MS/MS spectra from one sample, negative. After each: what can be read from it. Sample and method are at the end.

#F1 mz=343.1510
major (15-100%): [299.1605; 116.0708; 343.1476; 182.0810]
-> Mass differences fit CO2 to 299.1605. Ion formula probably C15H23N2O7-. (p = 0.71). RT = 1.1 min CE 57.

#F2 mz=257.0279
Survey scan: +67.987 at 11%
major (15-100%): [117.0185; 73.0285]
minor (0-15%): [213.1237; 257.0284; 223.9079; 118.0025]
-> Ion formula probably C10H9O8-. (p = 0.71). RT = 1.1 min CE 57.

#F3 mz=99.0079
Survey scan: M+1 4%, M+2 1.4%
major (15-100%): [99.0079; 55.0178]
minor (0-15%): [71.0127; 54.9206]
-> Mass differences fit CO to 71.0127, CO2 to 55.0178. Fragment formulas: 71.0127 C3H3O2-, 55.0178 C3H3O-. C4H3O3-; most likely C4H4O3 as [M-H]-. No structure assigned. (p = 0.89). RT = 1.0 min CE 57.
Ranked candidates for C4H4O3 [M-H]-: Succinic anhydride, O=C1CCC(=O)O1 (15%); not listed (85%)

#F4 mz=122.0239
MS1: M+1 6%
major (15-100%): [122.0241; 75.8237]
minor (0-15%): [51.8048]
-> Ion formula probably C6H4NO2-. This scan alone may not settle the call. RT = 1.1 min CE 57.

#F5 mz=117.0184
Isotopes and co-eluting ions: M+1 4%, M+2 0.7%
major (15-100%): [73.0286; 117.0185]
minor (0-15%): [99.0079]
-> Mass differences fit CO2 to 73.0286. Fragment formulas: 99.0079 C4H3O3-, 73.0286 C3H5O2-. [M-H]- of C4H6O4, probably Succinic acid, O=C(O)CCC(=O)O. (p = 0.72). RT = 1.1 min CE 57.
Ranked candidates for C4H6O4 [M-H]-: Succinic acid, O=C(O)CCC(=O)O (72%); not listed (28%)

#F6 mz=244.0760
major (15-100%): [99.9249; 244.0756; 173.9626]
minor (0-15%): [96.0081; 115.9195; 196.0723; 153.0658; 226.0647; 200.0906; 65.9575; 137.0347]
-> C9H14N3O3S-; most likely C9H15N3O3S as [M-H]-. No structure assigned. Much of the strong signal is not assigned to this ion. RT = 1.1 min CE 57.

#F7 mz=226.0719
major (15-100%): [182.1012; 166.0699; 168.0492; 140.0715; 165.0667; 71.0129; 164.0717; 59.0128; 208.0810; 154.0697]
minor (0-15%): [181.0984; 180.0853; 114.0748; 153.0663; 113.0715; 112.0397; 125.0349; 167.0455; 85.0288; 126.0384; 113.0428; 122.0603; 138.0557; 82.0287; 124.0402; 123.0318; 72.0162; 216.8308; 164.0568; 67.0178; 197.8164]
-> Ion formula probably C10H12NO5-. This ion alone may not settle the call. The spectrum may be mixed. RT = 1.1 min CE 57.

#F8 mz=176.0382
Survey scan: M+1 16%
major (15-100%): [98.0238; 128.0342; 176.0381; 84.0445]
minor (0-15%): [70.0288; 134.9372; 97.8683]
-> Mass differences fit CH4S to 128.0342. Peaks explained: 128.0342 C5H6NO3-, 98.0238 C4H4NO2-. [M-H]- of C6H11NO3S, probably N-formyl-l-methionine, CSCCC(NC=O)C(=O)O. Class: Carboxylic acids and derivatives. (p = 0.74). RT = 1.1 min CE 57.
Ranked candidates for C6H11NO3S [M-H]-: N-formyl-l-methionine, CSCCC(NC=O)C(=O)O (74%); not listed (26%)

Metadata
Instrument: Thermo Q Exactive HF hybrid Orbitrap
Study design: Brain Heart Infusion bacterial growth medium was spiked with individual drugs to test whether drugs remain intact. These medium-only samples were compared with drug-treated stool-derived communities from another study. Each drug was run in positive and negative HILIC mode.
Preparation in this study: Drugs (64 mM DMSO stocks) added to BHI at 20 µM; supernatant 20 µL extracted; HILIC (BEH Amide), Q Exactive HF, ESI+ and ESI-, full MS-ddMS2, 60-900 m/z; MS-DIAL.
Material: bacterial growth medium
Treatment: Olanzapine
Dose: 20 µM
Run type: medium control
Medium: Brain Heart Infusion
Project: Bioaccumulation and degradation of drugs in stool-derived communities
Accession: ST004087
